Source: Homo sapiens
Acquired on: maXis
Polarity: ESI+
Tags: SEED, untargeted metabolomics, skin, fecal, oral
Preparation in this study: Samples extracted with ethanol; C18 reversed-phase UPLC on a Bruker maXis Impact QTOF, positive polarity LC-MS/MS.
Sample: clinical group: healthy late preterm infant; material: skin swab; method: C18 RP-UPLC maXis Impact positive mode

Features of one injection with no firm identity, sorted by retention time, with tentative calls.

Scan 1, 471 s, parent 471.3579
{"peaks": [[453.3442, 100, "C29H45N2O2+ (loss of H2O)"], [425.3474, 43], [383.3358, 35, "C27H43O+ (loss of C2H4N2O2)"], [454.3474, 24], [469.3454, 14], [367.3050, 12], [455.3549, 11], [123.1206, 9], [384.3405, 8], [413.3255, 8], [407.3432, 8, "C28H43N2+ (loss of CH2O2 + H2O)"], [426.3563, 7], [143.0753, 7], [411.3306, 6, "C28H43O2+ (loss of CH4N2O)"], [423.3304, 6]]}
-> Best ion formula, uncertain: C29H47N2O3+. A better scan would help confirm this.

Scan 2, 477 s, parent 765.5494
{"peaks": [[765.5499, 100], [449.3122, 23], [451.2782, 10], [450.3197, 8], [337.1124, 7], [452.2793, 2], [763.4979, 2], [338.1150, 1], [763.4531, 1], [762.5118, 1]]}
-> Best ion formula, uncertain: C42H79NaO8P+. This ion alone may not settle the call.

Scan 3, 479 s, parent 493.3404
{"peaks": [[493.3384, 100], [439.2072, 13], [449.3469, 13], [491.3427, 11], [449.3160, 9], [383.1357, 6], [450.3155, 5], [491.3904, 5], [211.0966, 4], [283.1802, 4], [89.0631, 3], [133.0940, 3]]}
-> Best ion formula, uncertain: C29H46N2NaO3+. This ion alone may not settle the call.

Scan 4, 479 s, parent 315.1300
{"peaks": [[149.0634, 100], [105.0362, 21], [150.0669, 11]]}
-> Tentative formulas, best first: C16H19N4OS+ (100% of fragment height).

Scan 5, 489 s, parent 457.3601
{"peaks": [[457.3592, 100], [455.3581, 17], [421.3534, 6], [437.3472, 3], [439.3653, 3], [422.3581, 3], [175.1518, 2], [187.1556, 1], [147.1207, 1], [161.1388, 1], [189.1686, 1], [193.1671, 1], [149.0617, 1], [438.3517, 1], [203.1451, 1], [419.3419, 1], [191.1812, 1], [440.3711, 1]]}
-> Best ion formula, uncertain: C30H47O3+. The selected precursor is its M+2 isotope peak.

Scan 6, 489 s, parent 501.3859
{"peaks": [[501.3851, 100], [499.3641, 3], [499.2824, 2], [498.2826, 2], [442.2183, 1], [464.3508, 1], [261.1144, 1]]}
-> Best ion formula, uncertain: C32H51O4+. The selected precursor is its M+2 isotope peak.

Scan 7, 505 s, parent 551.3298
{"peaks": [[551.3257, 100, "C33H44FN2O4+ (precursor)"], [549.3141, 14], [449.2607, 8], [495.2592, 6], [477.2634, 5], [337.1097, 5], [338.1167, 5, "C20H17FNO3+"], [548.3659, 4], [478.2590, 4]]}
-> Best ion formula, uncertain: C33H44FN2O4+. A better scan would help confirm this.
Candidates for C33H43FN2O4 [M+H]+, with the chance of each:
- Cc1nc2c(cc(C3CCC(C)(C)CC3)n2C)c(-c2cc(F)c3c(c2C)CCCO3)c1C(OC(C)(C)C)C(=O)O (0.27)
- other (0.73)

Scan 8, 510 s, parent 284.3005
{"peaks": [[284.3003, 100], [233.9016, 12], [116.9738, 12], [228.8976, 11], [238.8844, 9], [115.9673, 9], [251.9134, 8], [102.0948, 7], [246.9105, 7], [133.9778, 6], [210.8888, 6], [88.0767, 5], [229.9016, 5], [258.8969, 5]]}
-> Likely inorganic or metal-containing ion.
